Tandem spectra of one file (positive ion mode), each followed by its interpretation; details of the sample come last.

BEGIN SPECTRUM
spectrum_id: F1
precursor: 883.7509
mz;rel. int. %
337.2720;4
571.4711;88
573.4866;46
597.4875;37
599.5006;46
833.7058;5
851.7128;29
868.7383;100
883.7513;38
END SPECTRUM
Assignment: Tentative composition C55H99N2O6+. This ion alone may not settle the call. Observed at 591 s.

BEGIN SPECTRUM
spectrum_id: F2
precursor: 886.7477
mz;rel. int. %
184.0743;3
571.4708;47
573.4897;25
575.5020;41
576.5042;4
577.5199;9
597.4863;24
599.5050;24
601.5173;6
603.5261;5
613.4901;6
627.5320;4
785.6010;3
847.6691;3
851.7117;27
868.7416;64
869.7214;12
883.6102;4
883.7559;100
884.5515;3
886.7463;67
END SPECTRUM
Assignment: Losses from the precursor: NH3 to 869.7214, H2O + NH3 to 851.7117. Ion formula C55H100NO7+; adduct and structure open. Likely class: Glycerolipids. Observed at 591 s.

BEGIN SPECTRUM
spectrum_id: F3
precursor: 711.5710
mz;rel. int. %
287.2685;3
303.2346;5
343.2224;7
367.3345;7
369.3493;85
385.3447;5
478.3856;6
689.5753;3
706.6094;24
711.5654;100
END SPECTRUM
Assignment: Probably CE 20:4;O, C47H76O3, as [M+Na]+. Observed at 593 s.

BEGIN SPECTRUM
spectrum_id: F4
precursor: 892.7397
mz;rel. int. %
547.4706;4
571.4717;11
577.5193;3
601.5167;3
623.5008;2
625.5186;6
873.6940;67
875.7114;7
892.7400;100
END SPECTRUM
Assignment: Losses from the precursor: NH3 to 875.7114. Ion formula C57H98NO6+; adduct and structure open. Observed at 595 s.

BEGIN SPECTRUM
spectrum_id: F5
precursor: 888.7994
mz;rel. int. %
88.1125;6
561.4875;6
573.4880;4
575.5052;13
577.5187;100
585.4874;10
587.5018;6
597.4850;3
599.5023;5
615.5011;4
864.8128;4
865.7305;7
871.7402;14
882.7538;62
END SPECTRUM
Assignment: Likely formula C56H102O6 ([M+NH4]+, ion C56H106NO6+). Observed at 601 s.

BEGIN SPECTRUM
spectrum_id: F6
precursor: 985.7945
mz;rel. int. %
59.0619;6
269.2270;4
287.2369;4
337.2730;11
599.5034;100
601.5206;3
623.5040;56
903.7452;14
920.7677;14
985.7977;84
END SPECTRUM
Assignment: Tentative composition C63H105N2O6+. This ion alone may not settle the call. Observed at 602 s.

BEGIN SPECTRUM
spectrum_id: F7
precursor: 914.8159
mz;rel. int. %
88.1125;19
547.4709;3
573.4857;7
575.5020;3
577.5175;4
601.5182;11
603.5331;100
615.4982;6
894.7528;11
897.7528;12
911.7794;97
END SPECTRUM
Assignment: Tentative composition C58H108NO6+. Observed at 603 s.

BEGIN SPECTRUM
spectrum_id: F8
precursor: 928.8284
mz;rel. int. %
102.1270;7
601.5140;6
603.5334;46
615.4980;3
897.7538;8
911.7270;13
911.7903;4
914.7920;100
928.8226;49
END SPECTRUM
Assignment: Ion formula C59H110NO6+; adduct and structure open. A better scan would help confirm this. Observed at 603 s.

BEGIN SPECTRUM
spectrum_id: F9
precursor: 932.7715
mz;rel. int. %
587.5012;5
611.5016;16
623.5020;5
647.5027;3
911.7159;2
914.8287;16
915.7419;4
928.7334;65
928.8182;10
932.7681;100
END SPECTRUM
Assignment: Tentative composition C60H102NO6+. Observed at 604 s.

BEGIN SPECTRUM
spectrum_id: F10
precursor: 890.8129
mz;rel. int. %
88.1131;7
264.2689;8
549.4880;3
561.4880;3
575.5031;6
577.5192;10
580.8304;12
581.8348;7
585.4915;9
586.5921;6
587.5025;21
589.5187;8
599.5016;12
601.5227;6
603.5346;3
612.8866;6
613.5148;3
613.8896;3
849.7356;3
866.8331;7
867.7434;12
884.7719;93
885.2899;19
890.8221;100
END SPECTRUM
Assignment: Ion formula C56H108NO6+; adduct and structure open. A better scan would help confirm this. Some main peaks are unassigned, so the spectrum may be mixed. Observed at 614 s.

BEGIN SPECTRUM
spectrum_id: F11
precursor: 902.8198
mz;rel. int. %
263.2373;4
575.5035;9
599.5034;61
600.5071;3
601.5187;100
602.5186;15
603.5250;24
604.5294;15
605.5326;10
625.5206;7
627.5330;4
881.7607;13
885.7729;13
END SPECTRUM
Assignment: Unassigned. Observed at 619 s.

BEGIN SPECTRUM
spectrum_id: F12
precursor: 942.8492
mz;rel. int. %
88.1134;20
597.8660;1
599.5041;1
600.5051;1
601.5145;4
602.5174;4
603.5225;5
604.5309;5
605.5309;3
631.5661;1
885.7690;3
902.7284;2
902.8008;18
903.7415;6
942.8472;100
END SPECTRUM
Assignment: Tentative composition C60H112NO6+. A better scan would help confirm this. Observed at 619 s.

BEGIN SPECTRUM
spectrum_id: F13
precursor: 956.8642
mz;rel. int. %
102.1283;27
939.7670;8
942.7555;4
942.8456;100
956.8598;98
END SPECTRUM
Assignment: Tentative composition C61H114NO6+. A better scan would help confirm this. Observed at 619 s.

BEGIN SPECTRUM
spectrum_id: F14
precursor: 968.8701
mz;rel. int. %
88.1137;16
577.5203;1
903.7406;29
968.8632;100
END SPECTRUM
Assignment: Tentative composition C62H114NO6+. A better scan would help confirm this. Observed at 621 s.

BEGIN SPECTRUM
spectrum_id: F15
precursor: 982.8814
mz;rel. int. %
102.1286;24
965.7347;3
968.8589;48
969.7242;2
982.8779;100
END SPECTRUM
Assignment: Tentative composition C63H116NO6+. A better scan would help confirm this. Observed at 622 s.

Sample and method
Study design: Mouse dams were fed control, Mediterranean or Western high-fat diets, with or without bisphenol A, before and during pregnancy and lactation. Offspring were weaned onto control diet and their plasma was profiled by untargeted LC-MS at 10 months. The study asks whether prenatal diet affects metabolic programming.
Run type: pooled QC
Project: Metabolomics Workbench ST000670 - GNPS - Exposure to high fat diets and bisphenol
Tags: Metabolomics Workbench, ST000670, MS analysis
